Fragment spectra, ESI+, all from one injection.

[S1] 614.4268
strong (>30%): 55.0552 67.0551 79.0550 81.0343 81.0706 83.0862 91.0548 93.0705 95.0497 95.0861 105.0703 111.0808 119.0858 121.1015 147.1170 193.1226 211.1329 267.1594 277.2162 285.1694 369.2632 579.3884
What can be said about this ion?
Likely formula C33H56O9 ([M+NH4]+, ion C33H60NO9+). Estimated probability 0.79. Energy setting: 27.5.
Assigned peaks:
- 579.3884 C33H55O8+ loss of H2O + NH3
- 369.2632 C21H37O5+
- 285.1694 C15H25O5+
- 277.2162 C18H29O2+
- 267.1594 C15H23O4+
- 211.1329 C12H19O3+
- 193.1226 C12H17O2+
- 147.1170 C11H15+
- 121.1015 C9H13+
- 119.0858 C9H11+
- 111.0808 C7H11O+
- 105.0703 C8H9+
- 95.0861 C7H11+
- 95.0497 C6H7O+
- 93.0705 C7H9+
- 91.0548 C7H7+
- 83.0862 C6H11+
- 81.0706 C6H9+
- 81.0343 C5H5O+
- 79.0550 C6H7+
- 67.0551 C5H7+
- 55.0552 C4H7+

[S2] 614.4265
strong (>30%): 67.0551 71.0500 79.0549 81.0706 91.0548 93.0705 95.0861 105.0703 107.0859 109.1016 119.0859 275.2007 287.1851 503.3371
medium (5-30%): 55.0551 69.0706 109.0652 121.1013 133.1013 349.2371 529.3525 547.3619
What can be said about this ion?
Tentative composition C33H60NO9+. Estimated probability 0.83. Energy setting: 27.5.
Assigned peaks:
- 529.3525 C32H49O6+ loss of CH11NO3
- 503.3371 C30H47O6+
- 349.2371 C21H33O4+
- 287.1851 C15H27O5+
- 275.2007 C18H27O2+
- 133.1013 C10H13+
- 121.1013 C9H13+
- 119.0859 C9H11+
- 109.1016 C8H13+
- 109.0652 C7H9O+
- 107.0859 C8H11+
- 105.0703 C8H9+
- 95.0861 C7H11+
- 93.0705 C7H9+
- 91.0548 C7H7+
- 81.0706 C6H9+
- 79.0549 C6H7+
- 71.0500 C4H7O+
- 69.0706 C5H9+
- 67.0551 C5H7+
- 55.0551 C4H7+

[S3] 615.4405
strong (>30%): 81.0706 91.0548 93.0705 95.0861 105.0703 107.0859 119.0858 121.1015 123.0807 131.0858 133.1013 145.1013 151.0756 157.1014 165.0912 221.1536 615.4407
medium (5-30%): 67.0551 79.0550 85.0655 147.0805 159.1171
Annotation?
Tentative composition C41H59O4+. Estimated probability 0.64. Energy setting: 27.5.
Assigned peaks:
- 615.4407 C41H59O4+ (precursor)
- 221.1536 C14H21O2+
- 165.0912 C10H13O2+
- 159.1171 C12H15+
- 157.1014 C12H13+
- 151.0756 C9H11O2+
- 147.0805 C10H11O+
- 145.1013 C11H13+
- 133.1013 C10H13+
- 131.0858 C10H11+
- 123.0807 C8H11O+
- 121.1015 C9H13+
- 119.0858 C9H11+
- 107.0859 C8H11+
- 105.0703 C8H9+
- 95.0861 C7H11+
- 93.0705 C7H9+
- 91.0548 C7H7+
- 85.0655 C5H9O+
- 81.0706 C6H9+
- 79.0550 C6H7+
- 67.0551 C5H7+

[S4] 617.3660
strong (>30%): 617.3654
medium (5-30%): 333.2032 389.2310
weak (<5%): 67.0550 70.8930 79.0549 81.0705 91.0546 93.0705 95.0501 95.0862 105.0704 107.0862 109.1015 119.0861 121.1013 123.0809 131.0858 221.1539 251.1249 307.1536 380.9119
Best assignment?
Likely formula C33H54O9 ([M+Na]+, ion C33H54NaO9+). Estimated probability 0.89. Energy setting: 27.5.
Assigned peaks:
- 617.3654 C33H54NaO9+ (precursor)
- 389.2310 C21H34NaO5+
- 333.2032 C18H30NaO4+
- 307.1536 C17H23O5+
- 251.1249 C12H20NaO4+
- 221.1539 C14H21O2+
- 131.0858 C10H11+
- 123.0809 C8H11O+
- 121.1013 C9H13+
- 119.0861 C9H11+
- 109.1015 C8H13+
- 107.0862 C8H11+
- 105.0704 C8H9+
- 95.0862 C7H11+
- 95.0501 C6H7O+
- 93.0705 C7H9+
- 91.0546 C7H7+
- 81.0705 C6H9+
- 79.0549 C6H7+
- 67.0550 C5H7+

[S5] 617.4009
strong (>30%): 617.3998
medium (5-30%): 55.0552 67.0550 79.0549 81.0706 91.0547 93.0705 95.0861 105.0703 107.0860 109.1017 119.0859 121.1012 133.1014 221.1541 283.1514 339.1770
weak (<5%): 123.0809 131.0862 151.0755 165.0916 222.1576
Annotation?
Likely formula C34H58O8 ([M+Na]+, ion C34H58NaO8+). Estimated probability 0.75. Energy setting: 27.5.
Assigned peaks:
- 617.3998 C34H58NaO8+ (precursor)
- 283.1514 C13H24NaO5+
- 221.1541 C14H21O2+
- 165.0916 C10H13O2+
- 151.0755 C9H11O2+
- 133.1014 C10H13+
- 131.0862 C10H11+
- 123.0809 C8H11O+
- 121.1012 C9H13+
- 119.0859 C9H11+
- 109.1017 C8H13+
- 107.0860 C8H11+
- 105.0703 C8H9+
- 95.0861 C7H11+
- 93.0705 C7H9+
- 91.0547 C7H7+
- 81.0706 C6H9+
- 79.0549 C6H7+
- 67.0550 C5H7+
- 55.0552 C4H7+

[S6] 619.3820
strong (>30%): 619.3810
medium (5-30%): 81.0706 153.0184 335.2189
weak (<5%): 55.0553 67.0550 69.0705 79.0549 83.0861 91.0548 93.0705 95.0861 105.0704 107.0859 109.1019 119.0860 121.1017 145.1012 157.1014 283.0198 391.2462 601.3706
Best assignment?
Likely formula C33H56O9 ([M+Na]+, ion C33H56NaO9+). Estimated probability 0.75. Energy setting: 27.5.
Assigned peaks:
- 619.3810 C33H56NaO9+ (precursor)
- 601.3706 C33H54NaO8+ loss of H2O
- 391.2462 C21H36NaO5+
- 335.2189 C18H32NaO4+
- 157.1014 C12H13+
- 153.0184 C7H5O4+
- 145.1012 C11H13+
- 121.1017 C9H13+
- 119.0860 C9H11+
- 109.1019 C8H13+
- 107.0859 C8H11+
- 105.0704 C8H9+
- 95.0861 C7H11+
- 93.0705 C7H9+
- 91.0548 C7H7+
- 83.0861 C6H11+
- 81.0706 C6H9+
- 79.0549 C6H7+
- 69.0705 C5H9+
- 67.0550 C5H7+
- 55.0553 C4H7+

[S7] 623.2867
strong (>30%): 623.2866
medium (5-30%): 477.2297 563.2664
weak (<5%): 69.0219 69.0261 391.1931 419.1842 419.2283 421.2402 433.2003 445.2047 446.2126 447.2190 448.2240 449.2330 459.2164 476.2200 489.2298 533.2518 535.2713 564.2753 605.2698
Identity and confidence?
Tentative composition C36H39N4O6+. Class: Tetrapyrroles and derivatives. Estimated probability 0.88. Energy setting: 27.5.
Assigned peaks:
- 623.2866 C36H39N4O6+ (precursor)
- 563.2664 C34H35N4O4+ loss of C2H4O2
- 535.2713 C33H35N4O3+ loss of C3H4O3
- 533.2518 C30H35N3O6+•
- 489.2298 C31H29N4O2+
- 477.2297 C30H29N4O2+
- 459.2164 C29H31O5+
- 448.2240 C26H30N3O4+
- 447.2190 C29H27N4O+
- 446.2126 C31H28NO2+
- 445.2047 C31H27NO2+•
- 421.2402 C28H29N4+
- 419.2283 C21H31N4O5+
- 419.1842 C24H25N3O4+•
- 391.1931 C26H23N4+
Ranked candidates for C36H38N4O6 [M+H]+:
- COC(=O)CCC1=C(C)C2=NC1=CC1=NC(=CC3=NC(=Cc4[nH]c(c(=C(C)O)c4C)=C2)C(C(C)=O)=C3C)C(C)=C1CCC(=O)OC: 15%
- C=Cc1c(C)c2cc3nc(cc4nc(cc5[nH]c(cc1[nH]2)c(C)c5CCC(=O)O)C(CCC(=O)O)=C4C)C(C)=C3C(C)OC(C)=O: 9%
- C=Cc1c(C)c2cc3nc(cc4nc(cc5[nH]c(cc1[nH]2)c(C)c5C(C)OC(C)=O)C(C)=C4CCC(=O)O)C(CCC(=O)O)=C3C: 7%
- CC1=C(CCC(=O)O)c2cc3nc(cc4[nH]c(cc5[nH]c(cc1n2)c(C)c5C(C)C=O)c(C)c4C(C)C=O)C(C)=C3CCC(=O)O: 3%
- other: 66%

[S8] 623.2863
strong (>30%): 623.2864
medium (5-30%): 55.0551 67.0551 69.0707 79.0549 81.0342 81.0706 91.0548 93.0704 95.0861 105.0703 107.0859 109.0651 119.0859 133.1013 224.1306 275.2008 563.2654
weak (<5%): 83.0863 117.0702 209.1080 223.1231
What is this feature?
Losses from the precursor: C2H4O2 to 563.2654. Small ions: 133.1013 C10H13+, 119.0859 C9H11+, 117.0702 C9H9+, 109.0651 C7H9O+, 107.0859 C8H11+, 105.0703 C8H9+, 95.0861 C7H11+, 93.0704 C7H9+, 91.0548 C7H7+. No formula scored well. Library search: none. Energy setting: 27.5.

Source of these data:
Source given for the study: Persicaria chinensis
MS platform: Q Exactive
Project: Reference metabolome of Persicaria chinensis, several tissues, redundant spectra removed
